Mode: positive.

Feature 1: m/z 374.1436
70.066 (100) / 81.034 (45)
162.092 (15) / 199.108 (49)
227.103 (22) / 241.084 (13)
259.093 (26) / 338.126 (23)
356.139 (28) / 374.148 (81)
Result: Low-mass fragments fit 81.034 C5H5O+, 70.066 C4H8N+. Often a marker: 70.066 (proline immonium); isomers are possible. No confident formula. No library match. Eluted at 2.1 min.

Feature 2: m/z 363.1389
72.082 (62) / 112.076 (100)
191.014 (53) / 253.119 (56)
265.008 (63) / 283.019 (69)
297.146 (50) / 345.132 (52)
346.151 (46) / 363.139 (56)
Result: Low-mass fragments fit 112.076 C6H10NO+. No confident formula. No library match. Eluted at 2.1 min.

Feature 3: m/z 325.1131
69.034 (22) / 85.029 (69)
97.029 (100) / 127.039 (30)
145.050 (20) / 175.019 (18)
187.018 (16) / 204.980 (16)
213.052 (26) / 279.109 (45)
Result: Precursor loses CH2O2 to 279.109, C6H12O6 to 145.050. Low-mass fragments fit 145.050 C6H9O4+, 127.039 C6H7O3+, 97.029 C5H5O2+, 85.029 C4H5O2+, 69.034 C4H5O+. No confident formula. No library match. Eluted at 2.1 min.

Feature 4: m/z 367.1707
72.082 (31) C4H10N+ / 85.029 (15) C4H5O2+
97.029 (17) C5H5O2+ / 127.039 (19) C6H7O3+
150.092 (14) C9H12NO+ / 205.119 (15) C8H17N2O4+ loss of C6H10O5
216.123 (19) C10H18NO4+ loss of C4H9NO5 / 234.135 (19) C10H20NO5+ loss of C4H7NO4
283.130 (100) C13H19N2O5+ loss of CH8O4 / 331.154 (31)
Result: C14H27N2O9+; most likely C14H26N2O9 as [M+H]+. No structure assigned. (p = 0.87). Eluted at 2.0 min.

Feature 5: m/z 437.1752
73.029 (15) C3H5O2+ / 85.029 (6) C4H5O2+
97.029 (7) C5H5O2+ / 130.050 (11) C5H8NO3+
227.104 (10) C10H15N2O4+ / 239.075 (6)
275.125 (30) C11H19N2O6+ loss of C6H10O5 / 287.125 (12) C12H19N2O6+ loss of C5H10O5
305.087 (7) C12H17O9+ loss of C5H12N2O2 / 305.135 (100) C12H21N2O7+ loss of C5H8O4
Result: C17H29N2O11+; most likely C17H28N2O11 as [M+H]+. No structure assigned. (p = 0.72). Eluted at 2.1 min.

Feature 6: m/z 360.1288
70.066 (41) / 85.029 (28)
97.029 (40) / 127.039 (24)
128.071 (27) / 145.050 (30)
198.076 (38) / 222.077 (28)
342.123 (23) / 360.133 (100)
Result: Precursor loses C6H10O5 to 198.076. Low-mass fragments fit 128.071 C6H10NO2+, 127.039 C6H7O3+, 97.029 C5H5O2+, 85.029 C4H5O2+, 70.066 C4H8N+. Often a marker: 70.066 (proline immonium); isomers are possible. No confident formula. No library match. Eluted at 2.1 min.

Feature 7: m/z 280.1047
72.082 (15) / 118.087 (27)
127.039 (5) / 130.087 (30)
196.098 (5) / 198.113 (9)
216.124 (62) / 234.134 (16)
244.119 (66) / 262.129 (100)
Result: Low-mass fragments fit 130.087 C6H12NO2+, 127.039 C6H7O3+, 118.087 C5H12NO2+, 72.082 C4H10N+. No confident formula. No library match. Eluted at 2.1 min.

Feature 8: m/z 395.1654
72.082 (34) C4H10N+ / 110.072 (22)
150.092 (16) C9H12NO+ / 156.077 (49)
216.124 (17) C10H18NO4+ loss of C5H9NO6 / 233.114 (13) C9H17N2O5+ loss of C6H10O5
275.009 (10) / 311.125 (100) C14H19N2O6+ loss of CH8O4
341.135 (20) C15H21N2O7+ loss of 3 H2O / 359.145 (27) C15H23N2O8+ loss of 2 H2O
Result: C15H27N2O10+; most likely C15H26N2O10 as [M+H]+. No structure assigned. (p = 0.89). Eluted at 2.1 min.
Candidates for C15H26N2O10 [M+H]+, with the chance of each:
- CC(C)C(NCC1(O)OCC(O)C(O)C1O)C(=O)NC(CC(=O)O)C(=O)O 0.14
- something else 0.86

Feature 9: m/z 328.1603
70.066 (8) C4H8N+ / 72.082 (60) C4H10N+
85.029 (7) C4H5O2+ / 97.029 (9) C5H5O2+
118.087 (100) C5H12NO2+ / 166.087 (6) C9H12NO2+ loss of C3H14O7
244.065 (6) / 282.106 (5)
310.094 (8) / 310.131 (13)
Result: Tentative composition C12H26NO9+. This ion alone may not settle the call. (p = 0.50). Eluted at 2.1 min.

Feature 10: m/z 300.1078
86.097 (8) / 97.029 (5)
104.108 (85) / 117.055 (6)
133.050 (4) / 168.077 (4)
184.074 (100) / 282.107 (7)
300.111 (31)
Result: Candidate ion formulas, none certain: C13H18NO7+ 0.87. If C13H18NO7+: main product ions: 133.050 C5H9O4+, 117.055 C5H9O3+, 104.108 C5H14NO+, 97.029 C5H5O2+, 86.097 C5H12N+. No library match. Eluted at 2.0 min.

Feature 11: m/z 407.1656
70.066 (17) C4H8N+ / 73.029 (16) C3H5O2+
134.045 (13) C4H8NO4+ / 245.065 (15)
245.114 (49) C10H17N2O5+ loss of C6H10O5 / 257.114 (19) C11H17N2O5+ loss of C5H10O5
275.125 (100) C11H19N2O6+ loss of C5H8O4 / 323.125 (14) C15H19N2O6+ loss of CH8O4
371.146 (87) C16H23N2O8+ loss of 2 H2O / 389.159 (26)
Result: C16H27N2O10+; most likely C16H26N2O10 as [M+H]+. No structure assigned. (p = 0.74). Eluted at 2.1 min.

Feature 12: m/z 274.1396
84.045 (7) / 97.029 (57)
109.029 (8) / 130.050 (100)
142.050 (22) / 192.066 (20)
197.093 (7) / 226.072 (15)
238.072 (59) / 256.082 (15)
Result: Low-mass fragments fit 142.050 C6H8NO3+, 130.050 C5H8NO3+, 109.029 C6H5O2+, 97.029 C5H5O2+, 84.045 C4H6NO+. No confident formula. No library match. Eluted at 2.1 min.

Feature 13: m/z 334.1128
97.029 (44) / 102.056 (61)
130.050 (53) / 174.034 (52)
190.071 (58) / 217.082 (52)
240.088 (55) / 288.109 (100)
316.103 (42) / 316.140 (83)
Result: Precursor loses H2O to 316.103, CH2O2 to 288.109. Low-mass fragments fit 130.050 C5H8NO3+, 102.056 C4H8NO2+, 97.029 C5H5O2+. No confident formula. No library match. Eluted at 2.1 min.

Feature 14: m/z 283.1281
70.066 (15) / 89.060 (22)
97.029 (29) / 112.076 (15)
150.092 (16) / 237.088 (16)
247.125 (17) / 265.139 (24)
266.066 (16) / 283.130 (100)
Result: Precursor loses C2H6O to 237.088. Low-mass fragments fit 150.092 C9H12NO+, 112.076 C6H10NO+, 97.029 C5H5O2+, 89.060 C4H9O2+, 70.066 C4H8N+. Often a marker: 89.060 (polyethylene glycol unit), 70.066 (proline immonium); isomers are possible. No confident formula. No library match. Eluted at 2.1 min.

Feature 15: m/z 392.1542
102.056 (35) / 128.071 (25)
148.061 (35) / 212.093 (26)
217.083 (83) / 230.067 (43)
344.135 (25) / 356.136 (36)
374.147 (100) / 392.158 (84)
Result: Precursor loses 2 H2O to 356.136, C6H12O6 to 212.093. Low-mass fragments fit 148.061 C5H10NO4+, 128.071 C6H10NO2+, 102.056 C4H8NO2+. No confident formula. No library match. Eluted at 2.1 min.

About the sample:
Source given for the study: cereal vinegar sediment (food)
MS platform: Q Exactive HF-X
Preparation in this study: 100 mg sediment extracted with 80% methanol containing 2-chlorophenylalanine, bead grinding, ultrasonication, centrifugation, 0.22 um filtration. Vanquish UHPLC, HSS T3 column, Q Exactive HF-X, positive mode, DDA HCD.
Method: positive mode, HSS T3, Q Exactive HF-X
Extract: 80% methanol
Material: cereal vinegar sediment
Title: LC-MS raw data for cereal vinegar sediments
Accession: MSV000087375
